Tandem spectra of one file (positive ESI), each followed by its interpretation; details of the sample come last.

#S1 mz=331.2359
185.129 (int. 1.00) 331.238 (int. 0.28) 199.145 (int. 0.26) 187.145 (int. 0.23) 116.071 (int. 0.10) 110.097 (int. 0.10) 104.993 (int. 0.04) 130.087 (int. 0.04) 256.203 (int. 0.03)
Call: Formula candidates: C15H31N4O4+ 0.89. Top candidate: [M+H]+ of C15H30N4O4. Assuming C15H31N4O4+: peaks explained: 199.145 C10H19N2O2+, 187.145 C9H19N2O2+, 185.129 C9H17N2O2+, 116.071 C5H10NO2+, 110.097 C7H12N+. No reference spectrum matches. RT 2.6 min.

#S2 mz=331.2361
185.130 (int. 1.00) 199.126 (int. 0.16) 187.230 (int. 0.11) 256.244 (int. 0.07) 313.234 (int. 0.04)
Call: Formula candidates: C15H31N4O4+ 0.12. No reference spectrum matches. RT 2.8 min.

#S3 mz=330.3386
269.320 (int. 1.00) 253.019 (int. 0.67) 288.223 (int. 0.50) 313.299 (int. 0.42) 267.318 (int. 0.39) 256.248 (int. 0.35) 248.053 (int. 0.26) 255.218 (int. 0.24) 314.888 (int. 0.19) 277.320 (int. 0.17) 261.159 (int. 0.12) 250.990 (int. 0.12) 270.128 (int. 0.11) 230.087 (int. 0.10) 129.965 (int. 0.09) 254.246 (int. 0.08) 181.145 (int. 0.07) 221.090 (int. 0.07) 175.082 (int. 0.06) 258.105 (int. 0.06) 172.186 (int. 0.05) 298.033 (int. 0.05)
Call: Ion formula probably C20H44NO2+. Much of the strong signal is not assigned to this ion. RT 2.9 min.

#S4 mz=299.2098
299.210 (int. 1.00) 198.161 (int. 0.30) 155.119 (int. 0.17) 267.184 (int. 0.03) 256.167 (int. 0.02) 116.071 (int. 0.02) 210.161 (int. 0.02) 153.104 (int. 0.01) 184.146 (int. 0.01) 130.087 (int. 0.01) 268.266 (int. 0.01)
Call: Formula candidates: C14H27N4O3+ 0.70. Top candidate: [M+H]+ of C14H26N4O3. Assuming C14H27N4O3+: assigned ions: 267.184 C13H23N4O2+, 256.167 C12H22N3O3+, 210.161 C11H20N3O+, 198.161 C10H20N3O+, 184.146 C9H18N3O+, 155.119 C8H15N2O+, 153.104 C8H13N2O+, 116.071 C5H10NO2+. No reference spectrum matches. RT 2.8 min.

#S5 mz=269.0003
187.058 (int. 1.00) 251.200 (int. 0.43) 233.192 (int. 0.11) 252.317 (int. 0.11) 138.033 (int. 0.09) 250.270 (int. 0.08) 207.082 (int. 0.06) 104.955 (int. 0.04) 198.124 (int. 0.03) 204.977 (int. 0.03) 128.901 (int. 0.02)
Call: Likely salt cluster ion: C6H9O6Na4+. A better scan would help confirm this. Estimated probability 0.95. RT 2.9 min.

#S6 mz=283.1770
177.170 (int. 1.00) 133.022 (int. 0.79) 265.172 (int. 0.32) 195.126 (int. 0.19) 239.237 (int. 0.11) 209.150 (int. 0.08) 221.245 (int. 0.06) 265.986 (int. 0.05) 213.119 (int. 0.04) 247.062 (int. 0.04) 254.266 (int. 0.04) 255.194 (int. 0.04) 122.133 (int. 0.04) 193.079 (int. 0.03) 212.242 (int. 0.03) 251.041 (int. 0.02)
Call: The ion is C12H27O7+. A better scan would help confirm this. Much of the strong signal is not assigned to this ion. RT 2.6 min.

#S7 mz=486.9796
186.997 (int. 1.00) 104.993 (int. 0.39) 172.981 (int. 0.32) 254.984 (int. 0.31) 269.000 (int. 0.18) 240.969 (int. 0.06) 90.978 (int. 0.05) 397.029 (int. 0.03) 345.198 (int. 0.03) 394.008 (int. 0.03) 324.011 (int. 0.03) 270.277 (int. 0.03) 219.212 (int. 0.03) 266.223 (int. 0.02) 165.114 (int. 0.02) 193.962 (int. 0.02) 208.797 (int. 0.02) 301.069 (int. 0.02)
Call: Likely salt cluster ion: C10H12O10F3Na6+. Estimated probability 0.77. RT 2.8 min.

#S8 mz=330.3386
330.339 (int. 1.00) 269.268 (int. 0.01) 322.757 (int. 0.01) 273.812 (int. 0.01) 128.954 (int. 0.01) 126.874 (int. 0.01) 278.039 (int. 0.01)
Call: Ion formula probably C20H44NO2+. RT 2.9 min.

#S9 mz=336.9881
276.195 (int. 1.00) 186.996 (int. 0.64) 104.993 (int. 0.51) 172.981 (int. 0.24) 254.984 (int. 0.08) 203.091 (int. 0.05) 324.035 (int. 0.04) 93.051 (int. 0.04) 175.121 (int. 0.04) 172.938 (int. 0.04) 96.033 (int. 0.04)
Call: Reads as inorganic or metal-containing ion. A better scan would help confirm this. Estimated probability 0.78. RT 2.8 min.

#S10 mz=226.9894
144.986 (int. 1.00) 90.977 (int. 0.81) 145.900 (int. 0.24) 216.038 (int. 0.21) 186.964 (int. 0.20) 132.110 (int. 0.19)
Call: Reads as inorganic or metal-containing ion. Estimated probability 0.65. RT 2.8 min.

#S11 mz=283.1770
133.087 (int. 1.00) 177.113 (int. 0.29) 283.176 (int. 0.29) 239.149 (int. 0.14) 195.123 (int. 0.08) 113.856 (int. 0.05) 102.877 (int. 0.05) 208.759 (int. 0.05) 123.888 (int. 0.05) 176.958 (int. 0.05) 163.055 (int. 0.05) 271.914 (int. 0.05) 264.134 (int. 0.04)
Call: Tentatively Hexaethylene glycol, OCCOCCOCCOCCOCCOCCO (C12H26O7, [M+H]+). Class: Organooxygen compounds. A better scan would help confirm this. Estimated probability 0.57. RT 2.6 min.
Fragment ions: 133.087: C6H13O3+ loss of C6H14O4; 177.113: C8H17O4+ loss of C4H10O3; 283.176: C12H27O7+ precursor
Candidates for C12H26O7 [M+H]+, with the chance of each: 0.57 Hexaethylene glycol, OCCOCCOCCOCCOCCOCCO; 0.43 none of these

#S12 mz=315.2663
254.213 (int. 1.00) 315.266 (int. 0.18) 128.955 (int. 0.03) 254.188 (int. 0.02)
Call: Formula candidates: C17H35N2O3+ 0.37. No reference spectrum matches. RT 2.9 min.

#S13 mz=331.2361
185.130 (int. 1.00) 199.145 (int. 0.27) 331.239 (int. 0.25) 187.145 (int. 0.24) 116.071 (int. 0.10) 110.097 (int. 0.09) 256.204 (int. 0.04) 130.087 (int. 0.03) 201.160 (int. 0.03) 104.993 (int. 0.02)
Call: Formula candidates: C15H31N4O4+ 0.68. Top candidate: [M+H]+ of C15H30N4O4. Assuming C15H31N4O4+: peaks explained: 256.204 C13H26N3O2+, 199.145 C10H19N2O2+, 187.145 C9H19N2O2+, 185.130 C9H17N2O2+, 116.071 C5H10NO2+, 110.097 C7H12N+. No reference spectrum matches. RT 2.8 min.

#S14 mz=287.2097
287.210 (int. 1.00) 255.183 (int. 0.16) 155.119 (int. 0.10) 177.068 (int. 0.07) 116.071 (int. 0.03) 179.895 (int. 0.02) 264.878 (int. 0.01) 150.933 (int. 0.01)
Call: Neutral losses: CH4O to 255.183. By mass alone: 155.119 C8H15N2O+, 116.071 C5H10NO2+. No formula scored well. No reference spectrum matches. RT 2.9 min.

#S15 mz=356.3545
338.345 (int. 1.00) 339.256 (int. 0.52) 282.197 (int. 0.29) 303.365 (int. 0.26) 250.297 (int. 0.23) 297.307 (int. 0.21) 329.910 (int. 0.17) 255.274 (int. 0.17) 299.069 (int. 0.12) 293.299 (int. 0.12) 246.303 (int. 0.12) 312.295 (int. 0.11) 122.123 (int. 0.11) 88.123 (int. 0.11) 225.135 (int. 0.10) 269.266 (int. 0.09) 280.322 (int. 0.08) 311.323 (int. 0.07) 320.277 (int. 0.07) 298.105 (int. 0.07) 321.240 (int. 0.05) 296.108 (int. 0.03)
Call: The ion is C22H46NO2+. Much of the strong signal is not assigned to this ion. RT 3.1 min.

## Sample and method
Sample origin: Homo sapiens
MS platform: LTQ Orbitrap Velos
Run details: time: 48 h; strain: HEK293T; treatment: viral protein orf8 plasmid; material: cells
Title: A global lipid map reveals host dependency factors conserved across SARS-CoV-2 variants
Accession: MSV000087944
